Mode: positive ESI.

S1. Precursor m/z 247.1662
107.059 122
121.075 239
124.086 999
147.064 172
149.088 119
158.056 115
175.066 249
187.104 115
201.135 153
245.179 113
Tentative composition C12H19N6+. The call may need more than this one scan. It comes off at 601 s.

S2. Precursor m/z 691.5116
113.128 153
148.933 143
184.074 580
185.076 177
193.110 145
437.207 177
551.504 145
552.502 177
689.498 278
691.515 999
Not annotated. It comes off at 577 s.

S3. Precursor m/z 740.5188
120.964 227
164.010 419
258.141 129
260.163 999
261.164 342
599.498 203 C37H68NaO4+
600.502 219
698.482 125
738.543 352
740.517 181 precursor
Tentative composition C39H76NNaO8P+. (p = 0.58). It comes off at 649 s.

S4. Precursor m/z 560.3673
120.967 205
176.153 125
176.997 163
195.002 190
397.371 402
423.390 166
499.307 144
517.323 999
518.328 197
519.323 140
Likely the lipid LPE 22:0 (C27H56NO7P, [M+Na]+). It comes off at 533 s.

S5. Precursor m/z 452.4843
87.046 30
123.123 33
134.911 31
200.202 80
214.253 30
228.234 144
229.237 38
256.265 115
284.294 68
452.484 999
Tentative composition C30H62NO+. This scan alone may not settle the call. It comes off at 654 s.

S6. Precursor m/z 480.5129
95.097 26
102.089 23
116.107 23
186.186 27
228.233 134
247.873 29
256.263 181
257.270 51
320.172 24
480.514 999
Tentative composition C32H66NO+. This scan alone may not settle the call. It comes off at 642 s.

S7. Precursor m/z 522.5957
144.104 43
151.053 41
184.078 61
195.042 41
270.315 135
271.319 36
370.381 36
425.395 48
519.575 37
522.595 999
Tentative composition C36H76N+. It comes off at 532 s.

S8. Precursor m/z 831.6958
126.154 96
184.074 999
184.104 97
185.073 148
264.267 231 C18H34N+
324.167 94
615.647 84 C43H83O+
762.503 98
773.498 103
831.703 112
A weak lead: SM 42:0;O4, C47H97N2O8P, [M+H-H2O]+. (p = 0.58). It comes off at 620 s.

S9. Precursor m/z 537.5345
189.015 68
254.250 56
281.294 135 C18H37N2+
282.280 999 C18H36NO+
283.280 201
284.306 93
299.305 185 C18H39N2O+
300.311 62
537.530 55 precursor
537.536 74 precursor
Tentatively N-[2-(hexadecanoylamino)ethyl]hexadecanamide, CCCCCCCCCCCCCCCC(=O)NCCNC(=O)CCCCCCCCCCCCCCC or a related isomer (C34H68N2O2, [M+H]+). Class: Fatty Acyls. (p = 0.61). It comes off at 631 s.
Chance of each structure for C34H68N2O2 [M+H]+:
- N-[2-(hexadecanoylamino)ethyl]hexadecanamide, CCCCCCCCCCCCCCCC(=O)NCCNC(=O)CCCCCCCCCCCCCCC, p=0.61
- other, p=0.39

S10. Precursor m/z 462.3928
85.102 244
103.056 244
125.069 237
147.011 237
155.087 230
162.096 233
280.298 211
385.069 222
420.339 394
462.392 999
The ion is C27H53NNaO3+. This ion alone may not settle the call. Much of the strong signal is not assigned to this ion. It comes off at 630 s.

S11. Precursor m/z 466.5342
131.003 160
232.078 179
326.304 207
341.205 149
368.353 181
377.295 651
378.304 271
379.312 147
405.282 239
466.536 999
Tentative composition C32H68N+. This scan alone may not settle the call. Much of the strong signal is not assigned to this ion. It comes off at 578 s.

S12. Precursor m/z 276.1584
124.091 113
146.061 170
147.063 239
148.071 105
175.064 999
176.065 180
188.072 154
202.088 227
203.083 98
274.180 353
Likely formula C16H21NO3 ([M+H]+, ion C16H22NO3+). It comes off at 562 s.

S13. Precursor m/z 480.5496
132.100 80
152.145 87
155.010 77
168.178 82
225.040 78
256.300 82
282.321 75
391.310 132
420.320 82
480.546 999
Tentative composition C33H70N+. It comes off at 597 s.

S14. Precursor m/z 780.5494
146.982 883 C2H5NaO4P+
184.073 999
575.505 164
577.517 215
597.483 221
599.497 173
721.475 233 C39H71NaO8P+ (C3H9N lost)
722.481 157
723.492 254 C39H73NaO8P+ (C3H7N lost)
780.552 563 precursor
Tentative composition C42H80NNaO8P+. Class: Glycerophospholipids. (p = 0.62). It comes off at 607 s.

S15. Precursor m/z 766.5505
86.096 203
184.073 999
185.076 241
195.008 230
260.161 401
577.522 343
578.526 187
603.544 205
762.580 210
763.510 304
Small ions: 86.096 C5H12N+. It comes off at 626 s.

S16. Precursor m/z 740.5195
120.967 506 C2H2O4P+
164.008 801
184.073 580
558.482 999
577.521 324
599.500 295 C39H67O4+
600.506 382 C35H71NO4P+
603.538 439 C39H71O4+
682.476 698 C38H69NO7P+ (C3H6O lost)
740.517 603 precursor
The ion is C41H75NO8P+. This scan alone may not settle the call. (p = 0.91). It comes off at 544 s.

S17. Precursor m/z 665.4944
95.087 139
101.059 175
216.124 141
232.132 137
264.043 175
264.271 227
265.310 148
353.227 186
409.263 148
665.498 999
Tentative composition C35H71NO8P+. What was isolated is the M+1 isotope of that ion. It comes off at 567 s.

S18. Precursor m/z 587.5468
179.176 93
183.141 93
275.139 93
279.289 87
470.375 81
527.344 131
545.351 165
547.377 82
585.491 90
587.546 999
The ion is C36H72N2NaO2+. This ion alone may not settle the call. It comes off at 620 s.

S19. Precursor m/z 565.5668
282.279 999 C18H36NO+
283.279 343
299.308 408
309.323 210 C20H41N2+
310.309 829 C20H40NO+
311.316 299
327.336 377 C20H43N2O+
328.343 123
395.409 161
405.332 165
Tentatively N-[2-(hexadecanoylamino)ethyl]octadecanamide, CCCCCCCCCCCCCCCCCC(=O)NCCNC(=O)CCCCCCCCCCCCCCC or a related isomer (C36H72N2O2, [M+H]+). (p = 0.67). It comes off at 630 s.
Chance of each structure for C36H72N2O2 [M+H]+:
- N-[2-(hexadecanoylamino)ethyl]octadecanamide, CCCCCCCCCCCCCCCCCC(=O)NCCNC(=O)CCCCCCCCCCCCCCC, p=0.67
- other, p=0.33

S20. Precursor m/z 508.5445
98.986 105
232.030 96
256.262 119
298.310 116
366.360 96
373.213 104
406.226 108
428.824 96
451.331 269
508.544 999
Tentative composition C34H70NO+. This scan alone may not settle the call. It comes off at 500 s.

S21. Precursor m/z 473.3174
229.111 104
249.069 346
250.072 93
305.129 665 C17H22O3P+
306.129 140
361.191 999 C21H30O3P+
361.257 104
362.198 286
363.202 89
417.260 221
Likely formula C29H45O3P ([M+H]+, ion C29H46O3P+). (p = 0.90). It comes off at 586 s.
Chance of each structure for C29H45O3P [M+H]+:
- CC(C)(C)c1ccc(OP(C)(=O)Oc2ccc(C(C)(C)C)cc2C(C)(C)C)c(C(C)(C)C)c1, p=0.25
- bis(2,4-ditert-butylphenyl) methyl phosphite, COP(Oc1ccc(C(C)(C)C)cc1C(C)(C)C)Oc1ccc(C(C)(C)C)cc1C(C)(C)C, p=0.14
- Cc1cc(C(C)(C)C)c(OP(O)Oc2ccc(C(C)(C)C)cc2C(C)(C)C)c(C(C)(C)C)c1, p=0.11
- other, p=0.50

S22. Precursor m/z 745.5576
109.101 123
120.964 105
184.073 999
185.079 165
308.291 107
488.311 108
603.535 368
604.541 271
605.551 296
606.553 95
Tentative composition C41H79NO8P+. What was isolated is the M+1 isotope of that ion. (p = 0.67). It comes off at 500 s.

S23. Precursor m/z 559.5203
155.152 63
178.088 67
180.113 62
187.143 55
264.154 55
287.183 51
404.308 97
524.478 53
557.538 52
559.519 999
Tentative composition C34H68N2NaO2+. This ion alone may not settle the call. It comes off at 627 s.

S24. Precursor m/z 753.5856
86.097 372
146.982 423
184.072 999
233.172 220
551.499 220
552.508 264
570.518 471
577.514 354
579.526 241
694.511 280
Tentative composition C43H82N2O6P+. This scan alone may not settle the call. It comes off at 568 s.

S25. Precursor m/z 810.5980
146.981 145
184.073 999
185.074 131
208.000 125 C5H7NO6P+
264.267 260 C18H34N+
616.601 233 C41H78NO2+
627.531 147 C41H71O4+
634.613 215 C41H80NO3+
751.522 227 C43H76O8P+ (C3H9N lost)
810.602 207 precursor
Likely the lipid PC 38:4 (C46H84NO8P, [M+H]+). (p = 0.75). It comes off at 609 s.

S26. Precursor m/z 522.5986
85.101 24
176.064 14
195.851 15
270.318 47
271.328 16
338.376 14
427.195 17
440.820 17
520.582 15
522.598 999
Tentative composition C36H76N+. This scan alone may not settle the call. It comes off at 581 s.

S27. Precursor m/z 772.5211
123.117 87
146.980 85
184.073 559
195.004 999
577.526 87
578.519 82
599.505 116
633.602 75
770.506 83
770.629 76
Small ions: 123.117 C9H15+. It comes off at 627 s.

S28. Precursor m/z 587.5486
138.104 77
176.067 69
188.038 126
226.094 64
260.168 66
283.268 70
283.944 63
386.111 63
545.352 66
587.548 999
Tentative composition C36H72N2NaO2+. This ion alone may not settle the call. It comes off at 653 s.

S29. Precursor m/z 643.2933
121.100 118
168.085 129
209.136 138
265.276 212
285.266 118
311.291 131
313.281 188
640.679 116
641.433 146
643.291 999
Tentative composition C33H50NaO7P2+. This ion alone may not settle the call. It comes off at 584 s.

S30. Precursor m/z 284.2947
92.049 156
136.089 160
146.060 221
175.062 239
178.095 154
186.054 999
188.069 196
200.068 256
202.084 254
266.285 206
Tentative composition C18H38NO+. Much of the strong signal is not assigned to this ion. It comes off at 592 s.

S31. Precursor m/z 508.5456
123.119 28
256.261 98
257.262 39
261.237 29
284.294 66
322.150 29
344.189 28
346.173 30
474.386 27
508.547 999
Tentative composition C34H70NO+. It comes off at 537 s.

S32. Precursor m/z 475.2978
153.073 135
184.093 146
251.046 949 C12H12O4P+
252.052 142
307.109 999 C16H20O4P+
308.114 366
309.111 208
363.172 408 C20H28O4P+
364.167 472
473.373 144
Tentative composition C28H44O4P+. (p = 0.58). It comes off at 496 s.
Chance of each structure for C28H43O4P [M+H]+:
- CC(C)(C)CC(C)(C)c1ccc(OP(=O)(O)Oc2ccc(C(C)(C)CC(C)(C)C)cc2)cc1, p=0.34
- bis(4-tert-butylphenyl) 2-ethylhexyl phosphate, CCCCC(CC)COP(=O)(Oc1ccc(C(C)(C)C)cc1)Oc1ccc(C(C)(C)C)cc1, p=0.08
- bis(2,4-ditert-butylphenyl) hydrogen phosphate, CC(C)(C)c1ccc(OP(=O)(O)Oc2ccc(C(C)(C)C)cc2C(C)(C)C)c(C(C)(C)C)c1, p=0.06
- other, p=0.52

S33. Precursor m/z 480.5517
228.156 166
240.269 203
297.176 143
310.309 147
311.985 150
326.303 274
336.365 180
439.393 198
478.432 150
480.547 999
Tentative composition C33H70N+. This scan alone may not settle the call. Much of the strong signal is not assigned to this ion. It comes off at 628 s.

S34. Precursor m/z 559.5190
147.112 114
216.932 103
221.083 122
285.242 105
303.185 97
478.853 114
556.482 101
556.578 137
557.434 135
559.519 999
Tentative composition C34H68N2NaO2+. This ion alone may not settle the call. It comes off at 660 s.

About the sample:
Species named by the depositors: Homo sapiens
Acquired on: maXis
Preparation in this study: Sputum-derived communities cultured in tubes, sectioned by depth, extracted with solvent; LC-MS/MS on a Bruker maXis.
Sample metadata: treatment: untreated; material: sputum culture section
Study: 3D WinCF Tubes
Keywords: cystic fibrosis
Accession: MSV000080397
